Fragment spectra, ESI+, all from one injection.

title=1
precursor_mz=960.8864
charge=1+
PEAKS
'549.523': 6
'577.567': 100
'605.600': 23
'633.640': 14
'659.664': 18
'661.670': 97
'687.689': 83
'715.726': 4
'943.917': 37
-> Tentative composition C61H118NO6+. This scan alone may not settle the call. Confidence 0.73. Eluted at 72.4 min.
Assigned peaks: m/z 549.523 C36H69O3+; m/z 659.664 C45H87O2+; m/z 715.726 C49H95O2+

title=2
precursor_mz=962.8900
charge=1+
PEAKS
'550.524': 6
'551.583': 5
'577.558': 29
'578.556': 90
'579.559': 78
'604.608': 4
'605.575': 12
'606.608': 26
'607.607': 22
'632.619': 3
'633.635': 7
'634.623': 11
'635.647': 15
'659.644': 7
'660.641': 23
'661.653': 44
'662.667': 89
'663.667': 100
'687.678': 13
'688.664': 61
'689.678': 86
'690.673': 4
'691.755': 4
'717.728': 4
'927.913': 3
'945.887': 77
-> Tentative composition C61H118NO6+. What was isolated is the M+2 isotope of that ion. Confidence 0.61. Eluted at 72.5 min.

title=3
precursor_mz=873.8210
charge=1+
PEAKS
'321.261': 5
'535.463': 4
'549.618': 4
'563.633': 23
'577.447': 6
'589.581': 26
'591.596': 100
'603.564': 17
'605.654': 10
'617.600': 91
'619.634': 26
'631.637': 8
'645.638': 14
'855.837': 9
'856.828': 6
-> Tentative composition C57H109O5+. This scan alone may not settle the call. Eluted at 72.3 min.

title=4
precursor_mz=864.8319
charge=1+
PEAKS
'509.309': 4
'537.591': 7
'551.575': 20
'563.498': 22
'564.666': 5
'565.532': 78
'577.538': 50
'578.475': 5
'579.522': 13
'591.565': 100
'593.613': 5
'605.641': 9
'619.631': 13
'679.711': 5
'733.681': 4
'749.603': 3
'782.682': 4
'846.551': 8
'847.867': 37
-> Tentative composition C55H110NO5+. Confidence 0.75. Eluted at 72.2 min.
Assigned peaks: m/z 537.591 C37H77O+; m/z 551.575 C37H75O2+; m/z 591.565 C39H75O3+; m/z 619.631 C42H83O2+

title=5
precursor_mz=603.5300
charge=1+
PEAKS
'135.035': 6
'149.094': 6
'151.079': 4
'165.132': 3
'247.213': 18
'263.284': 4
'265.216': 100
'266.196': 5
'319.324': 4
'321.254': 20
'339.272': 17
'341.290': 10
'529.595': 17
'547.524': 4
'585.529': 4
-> Tentative composition C39H71O4+. This scan alone may not settle the call. Confidence 0.72. Eluted at 72.4 min.
Assigned peaks: m/z 149.094 C10H13O+; m/z 265.216 C17H29O2+; m/z 321.254 C24H33+

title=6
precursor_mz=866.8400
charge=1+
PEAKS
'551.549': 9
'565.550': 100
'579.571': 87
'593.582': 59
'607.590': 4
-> Tentative composition C55H110NO5+. What was isolated is the M+2 isotope of that ion. Confidence 0.67. Eluted at 72.4 min.

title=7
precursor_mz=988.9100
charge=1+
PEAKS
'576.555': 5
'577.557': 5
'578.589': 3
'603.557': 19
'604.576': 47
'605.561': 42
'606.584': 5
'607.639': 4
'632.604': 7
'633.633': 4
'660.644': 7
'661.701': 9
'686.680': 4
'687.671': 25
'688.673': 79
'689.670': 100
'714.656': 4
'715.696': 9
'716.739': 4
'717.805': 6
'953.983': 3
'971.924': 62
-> Tentative composition C63H120NO6+. Eluted at 72.5 min.

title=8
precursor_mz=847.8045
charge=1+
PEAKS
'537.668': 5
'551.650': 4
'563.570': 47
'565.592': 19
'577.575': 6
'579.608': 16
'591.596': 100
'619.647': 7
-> Tentative composition C55H107O5+. Another ion of the same compound would help confirm this. Eluted at 72.5 min.

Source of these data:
Species: Homo sapiens
MS platform: LTQ Orbitrap Velos
Preparation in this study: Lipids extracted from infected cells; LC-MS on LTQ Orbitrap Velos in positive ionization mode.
Sample metadata: treatment: icSARS-CoV infection; dose: MOI 5; method: lipidomics, positive ionization, LTQ Orbitrap Velos; strain: 2B4; material: cells; time: 60 h post-infection
Data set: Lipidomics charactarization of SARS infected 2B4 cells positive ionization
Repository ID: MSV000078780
